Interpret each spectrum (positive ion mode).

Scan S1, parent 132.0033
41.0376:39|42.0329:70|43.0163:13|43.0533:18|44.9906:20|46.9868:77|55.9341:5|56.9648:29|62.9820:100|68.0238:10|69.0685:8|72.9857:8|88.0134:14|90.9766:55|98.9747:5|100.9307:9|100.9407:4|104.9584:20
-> Likely inorganic or metal-containing ion. Confidence 0.80. Eluted at 3.3 min.

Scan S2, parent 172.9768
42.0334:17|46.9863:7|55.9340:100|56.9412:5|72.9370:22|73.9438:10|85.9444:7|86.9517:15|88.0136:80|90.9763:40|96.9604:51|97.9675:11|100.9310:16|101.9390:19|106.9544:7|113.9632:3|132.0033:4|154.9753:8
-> Likely inorganic or metal-containing ion. Confidence 0.80. Eluted at 3.3 min.

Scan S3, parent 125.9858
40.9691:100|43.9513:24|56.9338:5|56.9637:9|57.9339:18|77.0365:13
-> Likely inorganic or metal-containing ion. Confidence 0.80. Eluted at 3.4 min.

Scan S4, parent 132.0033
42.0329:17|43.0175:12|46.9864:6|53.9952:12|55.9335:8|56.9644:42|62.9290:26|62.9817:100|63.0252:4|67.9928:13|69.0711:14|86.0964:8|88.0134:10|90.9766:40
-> Likely inorganic or metal-containing ion. Confidence 0.80. Eluted at 3.4 min.

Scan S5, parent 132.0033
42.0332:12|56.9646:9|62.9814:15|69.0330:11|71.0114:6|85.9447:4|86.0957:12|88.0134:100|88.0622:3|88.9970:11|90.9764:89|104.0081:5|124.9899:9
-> Likely salt cluster ion: C3H4NO2Na2+. This scan alone may not settle the call. Confidence 0.95. Eluted at 3.4 min.

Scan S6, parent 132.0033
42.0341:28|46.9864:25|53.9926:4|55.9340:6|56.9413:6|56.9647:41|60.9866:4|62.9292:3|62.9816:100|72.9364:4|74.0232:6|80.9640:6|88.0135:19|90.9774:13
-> Likely inorganic or metal-containing ion. Confidence 0.80. Eluted at 3.4 min.

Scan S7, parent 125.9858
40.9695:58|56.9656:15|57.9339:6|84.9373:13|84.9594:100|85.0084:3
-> Likely inorganic or metal-containing ion. Confidence 0.80. Eluted at 3.4 min.

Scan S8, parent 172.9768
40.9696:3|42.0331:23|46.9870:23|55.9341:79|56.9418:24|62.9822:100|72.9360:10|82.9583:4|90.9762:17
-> Likely inorganic or metal-containing ion. Confidence 0.80. Eluted at 3.4 min.

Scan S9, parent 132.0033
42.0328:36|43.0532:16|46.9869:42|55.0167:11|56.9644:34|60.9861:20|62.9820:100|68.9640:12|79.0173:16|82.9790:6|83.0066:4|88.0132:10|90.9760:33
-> Likely inorganic or metal-containing ion. Confidence 0.80. Eluted at 3.4 min.

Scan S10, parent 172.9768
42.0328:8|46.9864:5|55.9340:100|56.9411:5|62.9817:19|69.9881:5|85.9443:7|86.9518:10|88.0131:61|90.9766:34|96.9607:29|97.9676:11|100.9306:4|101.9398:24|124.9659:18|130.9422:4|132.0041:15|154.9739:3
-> Likely inorganic or metal-containing ion. Confidence 0.80. Eluted at 3.5 min.

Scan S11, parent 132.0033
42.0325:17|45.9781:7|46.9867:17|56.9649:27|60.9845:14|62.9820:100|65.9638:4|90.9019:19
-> Likely inorganic or metal-containing ion. Confidence 0.80. Eluted at 3.4 min.

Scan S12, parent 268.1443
44.0492:4|70.0646:23 = C4H8N+ (C12H10N2O lost)|74.0301:19|113.9659:3|136.0598:6|147.0096:7|180.0795:8 = C13H10N+ (C3H8N2O lost)|180.9789:65|182.0944:17|207.9505:4|208.0752:50 = C14H10NO+ (C2H8N2 lost)|208.0991:25 = C14H12N2+•|223.1233:100 = C15H15N2+ (CH3NO lost)|223.1624:4|224.1288:19|224.2581:9|225.1024:42 = C14H13N2O+ (C2H5N lost)|268.1447:33 = C16H18N3O+ (precursor)
-> Tentatively Ergine, CN1CC(C(N)=O)C=C2c3cccc4[nH]cc(c34)CC21 (C16H17N3O, [M+H]+). Likely class: Ergoline and derivatives. Confidence 0.67. Eluted at 3.5 min.
Structure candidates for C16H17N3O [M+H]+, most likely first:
Ergine, CN1CC(C(N)=O)C=C2c3cccc4[nH]cc(c34)CC21 (67%)
CN1CC(C(N)=O)C=C2C3=CC=CC4=NC=C(CC21)C34 (5%)
CN1CC(NC=O)C=C2c3cccc4[nH]cc(c34)CC21 (4%)
not listed (24%)

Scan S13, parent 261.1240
41.0366:4|60.0436:3|67.0419:6|69.0697:12 = C5H9+ (C9H8N2O3 lost)|70.0652:100 = C4H8N+ (C10H9NO3 lost)|71.0373:8|77.0392:33 = C6H5+ (C8H12N2O3 lost)|79.0540:6 = C6H7+ (C8H10N2O3 lost)|84.9604:11|88.9974:8|91.0550:44 = C7H7+ (C7H10N2O3 lost)|92.0561:7|98.0591:27 = C5H8NO+ (C9H9NO2 lost)|107.0486:75 = C7H7O+ (C7H10N2O2 lost)|113.0702:11 = C5H9N2O+ (C9H8O2 lost)|119.0475:18|134.0776:5|186.0877:7
-> [M+H]+ of C14H16N2O3; probably cyclo(tyrosyl-prolyl), O=C1NC(Cc2ccc(O)cc2)C(=O)N2CCCC12 or a near isomer. Likely class: Carboxylic acids and derivatives. Confidence 0.87. Eluted at 3.4 min.
Structure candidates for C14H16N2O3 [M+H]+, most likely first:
cyclo(tyrosyl-prolyl), O=C1NC(Cc2ccc(O)cc2)C(=O)N2CCCC12 (87%)
not listed (13%)

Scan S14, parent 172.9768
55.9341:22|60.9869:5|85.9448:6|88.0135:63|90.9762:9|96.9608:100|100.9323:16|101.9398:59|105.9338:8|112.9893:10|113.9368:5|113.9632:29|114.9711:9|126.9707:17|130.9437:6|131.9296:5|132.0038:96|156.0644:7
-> Likely inorganic or metal-containing ion. Confidence 0.80. Eluted at 3.5 min.

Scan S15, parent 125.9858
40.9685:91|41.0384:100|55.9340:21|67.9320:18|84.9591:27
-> Likely inorganic or metal-containing ion. Confidence 0.65. Eluted at 3.4 min.

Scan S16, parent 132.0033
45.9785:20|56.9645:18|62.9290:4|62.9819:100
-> Likely inorganic or metal-containing ion. Confidence 0.80. Eluted at 3.4 min.

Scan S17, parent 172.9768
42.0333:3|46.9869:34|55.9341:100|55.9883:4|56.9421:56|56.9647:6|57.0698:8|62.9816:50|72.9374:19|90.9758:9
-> Likely inorganic or metal-containing ion. Confidence 0.80. Eluted at 3.3 min.

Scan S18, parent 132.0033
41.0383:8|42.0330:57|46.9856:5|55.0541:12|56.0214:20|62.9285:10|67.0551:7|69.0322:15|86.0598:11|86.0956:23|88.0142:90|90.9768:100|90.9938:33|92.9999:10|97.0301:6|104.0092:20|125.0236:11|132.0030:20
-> Likely inorganic or metal-containing ion. This scan alone may not settle the call. Confidence 0.78. Eluted at 3.5 min.

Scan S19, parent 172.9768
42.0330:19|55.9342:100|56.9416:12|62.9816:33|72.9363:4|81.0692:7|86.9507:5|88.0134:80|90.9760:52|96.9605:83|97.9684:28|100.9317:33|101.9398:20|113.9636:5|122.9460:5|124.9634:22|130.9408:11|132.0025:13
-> Likely inorganic or metal-containing ion. Confidence 0.80. Eluted at 3.4 min.

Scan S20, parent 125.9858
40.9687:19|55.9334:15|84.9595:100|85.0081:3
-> Likely inorganic or metal-containing ion. Confidence 0.80. Eluted at 3.4 min.

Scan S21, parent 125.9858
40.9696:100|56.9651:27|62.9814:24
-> Likely inorganic or metal-containing ion. Confidence 0.65. Eluted at 3.5 min.

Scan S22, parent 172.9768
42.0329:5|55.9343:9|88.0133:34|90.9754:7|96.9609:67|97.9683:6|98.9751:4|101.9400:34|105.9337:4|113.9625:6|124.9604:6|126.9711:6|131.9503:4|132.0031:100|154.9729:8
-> Likely inorganic or metal-containing ion. Confidence 0.80. Eluted at 3.3 min.

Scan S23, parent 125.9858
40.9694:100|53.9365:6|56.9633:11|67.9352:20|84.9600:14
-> Likely inorganic or metal-containing ion. Confidence 0.80. Eluted at 3.4 min.

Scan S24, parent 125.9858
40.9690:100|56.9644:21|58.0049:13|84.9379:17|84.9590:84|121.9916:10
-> Likely inorganic or metal-containing ion. Confidence 0.80. Eluted at 3.5 min.

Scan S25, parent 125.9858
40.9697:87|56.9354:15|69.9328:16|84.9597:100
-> Likely inorganic or metal-containing ion. Confidence 0.80. Eluted at 3.4 min.

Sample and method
Sample origin: Aspergillus section Flavi
Instrument: Agilent Quadrupole Time-of-Flight LC/MS
Material: agar culture plugs
Time: 7 days
Medium: Czapek yeast agar (CYA)
Extract: isopropanol:ethyl acetate (1:3) with 1% formic acid
Dataset: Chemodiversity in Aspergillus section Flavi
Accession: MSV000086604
